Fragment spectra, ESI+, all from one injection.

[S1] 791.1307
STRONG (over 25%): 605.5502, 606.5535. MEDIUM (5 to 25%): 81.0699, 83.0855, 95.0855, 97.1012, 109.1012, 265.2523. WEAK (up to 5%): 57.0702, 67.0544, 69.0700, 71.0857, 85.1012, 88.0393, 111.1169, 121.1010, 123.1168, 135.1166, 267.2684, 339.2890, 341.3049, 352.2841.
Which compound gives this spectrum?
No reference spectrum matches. Formula: undetermined. By mass alone: 109.1012 C8H13+, 97.1012 C7H13+, 95.0855 C7H11+, 83.0855 C6H11+, 81.0699 C6H9+.

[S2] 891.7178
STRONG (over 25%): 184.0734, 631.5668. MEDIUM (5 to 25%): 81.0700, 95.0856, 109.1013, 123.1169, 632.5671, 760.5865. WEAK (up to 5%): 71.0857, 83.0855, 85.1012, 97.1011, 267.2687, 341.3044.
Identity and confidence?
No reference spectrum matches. Formula: undetermined. By mass alone: 123.1169 C9H15+, 109.1013 C8H13+, 95.0856 C7H11+, 81.0700 C6H9+.

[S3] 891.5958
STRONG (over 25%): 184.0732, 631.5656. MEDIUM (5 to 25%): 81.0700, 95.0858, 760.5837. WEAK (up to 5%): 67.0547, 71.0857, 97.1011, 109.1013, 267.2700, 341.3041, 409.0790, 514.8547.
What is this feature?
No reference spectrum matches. Formula: undetermined. By mass alone: 95.0858 C7H11+, 81.0700 C6H9+.

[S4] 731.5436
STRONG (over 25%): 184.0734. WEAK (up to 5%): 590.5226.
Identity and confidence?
Tentative composition C40H77NO8P+.

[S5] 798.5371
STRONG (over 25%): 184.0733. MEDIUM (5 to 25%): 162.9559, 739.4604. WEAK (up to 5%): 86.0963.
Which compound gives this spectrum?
Likely formula C42H82NO8P ([M+K]+, ion C42H82KNO8P+). Likely class: Glycerophospholipids. (p = 0.87).
Peaks: 162.9559 = C2H5KO4P+

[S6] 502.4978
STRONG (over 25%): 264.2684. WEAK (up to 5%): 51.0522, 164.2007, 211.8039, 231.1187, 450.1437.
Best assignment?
Tentative composition C34H64NO+. (p = 0.71).
Peaks: 264.2684 = C18H34N+

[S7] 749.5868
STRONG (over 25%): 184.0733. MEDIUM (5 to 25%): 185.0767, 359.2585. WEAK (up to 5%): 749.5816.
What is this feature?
Probably PC 33:0, C41H82NO8P, as [M+H]+. What was isolated is the M+1 isotope of that ion. (p = 0.80).

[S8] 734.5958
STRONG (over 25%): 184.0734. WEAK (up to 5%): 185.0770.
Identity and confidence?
A weak lead: PC O-33:1, C41H82NO7P, [M+H]+. What was isolated is the M+2 isotope of that ion. (p = 0.61).

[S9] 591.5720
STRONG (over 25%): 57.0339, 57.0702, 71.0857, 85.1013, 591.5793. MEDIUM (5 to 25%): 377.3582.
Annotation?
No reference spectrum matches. Formula candidates: C39H75O3+ 0.86. Assuming C39H75O3+: peaks explained: 85.1013 C6H13+, 71.0857 C5H11+, 57.0702 C4H9+, 57.0339 C3H5O+.

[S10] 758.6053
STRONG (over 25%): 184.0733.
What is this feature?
Tentative composition C43H85NO7P+.
Peaks: 184.0733 = C5H15NO4P+

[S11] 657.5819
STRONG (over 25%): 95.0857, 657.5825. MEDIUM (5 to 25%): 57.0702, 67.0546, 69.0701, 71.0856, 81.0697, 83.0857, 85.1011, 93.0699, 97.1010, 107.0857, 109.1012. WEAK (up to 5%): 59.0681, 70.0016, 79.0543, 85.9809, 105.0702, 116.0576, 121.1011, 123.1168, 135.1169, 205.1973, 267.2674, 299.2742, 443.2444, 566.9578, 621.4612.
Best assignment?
Tentative composition C43H77O4+.
Peaks: 657.5825 = C43H77O4+ precursor; 299.2742 = C22H35+; 267.2674 = C18H35O+; 135.1169 = C10H15+; 123.1168 = C9H15+; 121.1011 = C9H13+; 109.1012 = C8H13+; 107.0857 = C8H11+; 105.0702 = C8H9+; 97.1010 = C7H13+; 95.0857 = C7H11+; 93.0699 = C7H9+; 85.1011 = C6H13+; 83.0857 = C6H11+; 81.0697 = C6H9+; 79.0543 = C6H7+; 71.0856 = C5H11+; 69.0701 = C5H9+; 67.0546 = C5H7+; 57.0702 = C4H9+

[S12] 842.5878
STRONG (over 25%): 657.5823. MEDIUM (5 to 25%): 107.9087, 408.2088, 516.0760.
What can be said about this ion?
Likely formula C46H84NO10P ([M+H]+, ion C46H85NO10P+). This scan alone may not settle the call. (p = 0.71).
Peaks: 657.5823 = C43H77O4+

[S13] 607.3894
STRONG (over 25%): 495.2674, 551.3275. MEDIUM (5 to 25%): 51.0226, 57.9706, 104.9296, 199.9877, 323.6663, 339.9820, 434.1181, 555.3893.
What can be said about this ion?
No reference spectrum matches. Formula: undetermined. Losses from the precursor: C4H8 to 551.3275. By mass alone: 51.0226 C4H3+.

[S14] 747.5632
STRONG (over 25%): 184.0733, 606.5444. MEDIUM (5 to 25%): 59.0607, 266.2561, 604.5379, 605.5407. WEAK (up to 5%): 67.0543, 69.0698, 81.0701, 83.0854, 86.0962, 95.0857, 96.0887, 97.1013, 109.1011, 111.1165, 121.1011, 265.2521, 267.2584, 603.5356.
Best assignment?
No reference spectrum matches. Formula candidates: C40H80N2O8P+ 0.28. Losses from the precursor: C2H8NO4P to 606.5444. By mass alone: 59.0607 C2H7N2+.

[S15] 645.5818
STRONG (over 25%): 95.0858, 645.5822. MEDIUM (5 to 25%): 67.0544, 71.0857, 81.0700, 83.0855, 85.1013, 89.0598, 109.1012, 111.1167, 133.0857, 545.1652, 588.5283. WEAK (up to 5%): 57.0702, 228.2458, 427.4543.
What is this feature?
Tentative composition C42H77O4+.
Peaks: 645.5822 = C42H77O4+ precursor; 111.1167 = C8H15+; 109.1012 = C8H13+; 95.0858 = C7H11+; 85.1013 = C6H13+; 83.0855 = C6H11+; 81.0700 = C6H9+; 71.0857 = C5H11+; 67.0544 = C5H7+; 57.0702 = C4H9+

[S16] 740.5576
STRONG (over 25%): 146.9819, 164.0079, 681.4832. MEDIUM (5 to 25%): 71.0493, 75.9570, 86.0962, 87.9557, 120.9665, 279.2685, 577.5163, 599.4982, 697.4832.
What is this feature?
Probably PC O-32:1, C40H80NO7P, as [M+Na]+. (p = 0.81).
Peaks: 681.4832 = C37H71NaO7P+ loss of C3H9N; 577.5163 = C35H70NaO4+; 279.2685 = C19H35O+; 164.0079 = C2H8NNaO4P+; 146.9819 = C2H5NaO4P+; 86.0962 = C5H12N+; 71.0493 = C4H7O+

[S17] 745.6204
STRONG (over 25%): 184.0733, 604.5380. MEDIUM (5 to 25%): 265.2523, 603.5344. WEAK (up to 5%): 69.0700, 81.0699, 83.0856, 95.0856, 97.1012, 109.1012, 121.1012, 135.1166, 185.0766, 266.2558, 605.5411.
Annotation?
Ion formula C42H86N2O6P+; adduct and structure open.

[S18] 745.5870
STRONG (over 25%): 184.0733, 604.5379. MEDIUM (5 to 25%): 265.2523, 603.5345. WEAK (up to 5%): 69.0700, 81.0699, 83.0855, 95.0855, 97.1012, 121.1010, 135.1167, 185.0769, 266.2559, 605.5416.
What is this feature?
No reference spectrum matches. Formula candidates: C41H82N2O7P+ 0.34.

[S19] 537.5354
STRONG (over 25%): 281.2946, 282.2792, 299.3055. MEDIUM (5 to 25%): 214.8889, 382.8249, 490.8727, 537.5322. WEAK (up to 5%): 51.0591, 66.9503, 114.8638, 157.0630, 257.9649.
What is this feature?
Likely N-[2-(hexadecanoylamino)ethyl]hexadecanamide, CCCCCCCCCCCCCCCC(=O)NCCNC(=O)CCCCCCCCCCCCCCC or a close isomer (C34H68N2O2, [M+H]+). Likely class: Fatty Acyls. (p = 0.71).
Peaks: 537.5322 = C34H69N2O2+ precursor; 299.3055 = C18H39N2O+; 282.2792 = C18H36NO+; 281.2946 = C18H37N2+
Possible structures for C34H68N2O2 [M+H]+ (probability): N-[2-(hexadecanoylamino)ethyl]hexadecanamide, CCCCCCCCCCCCCCCC(=O)NCCNC(=O)CCCCCCCCCCCCCCC 71%; 2-hexyl-N-[2-(2-hexyldecanoylamino)ethyl]decanamide, CCCCCCCCC(CCCCCC)C(=O)NCCNC(=O)C(CCCCCC)CCCCCCCC 4%; none of these 25%

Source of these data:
Organism: Homo sapiens
Acquired on: Thermo Q Exactive Orbitrap
Study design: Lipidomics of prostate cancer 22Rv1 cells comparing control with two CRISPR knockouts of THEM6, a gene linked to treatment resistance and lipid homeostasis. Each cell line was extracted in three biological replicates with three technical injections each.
Sample metadata: strain: 22Rv1; material: prostate cancer cells; genotype: THEM6 knockout 1 (CRISPR); extract: butanol-methanol 1:1; condition: 22rv1_T6_KO1
Title: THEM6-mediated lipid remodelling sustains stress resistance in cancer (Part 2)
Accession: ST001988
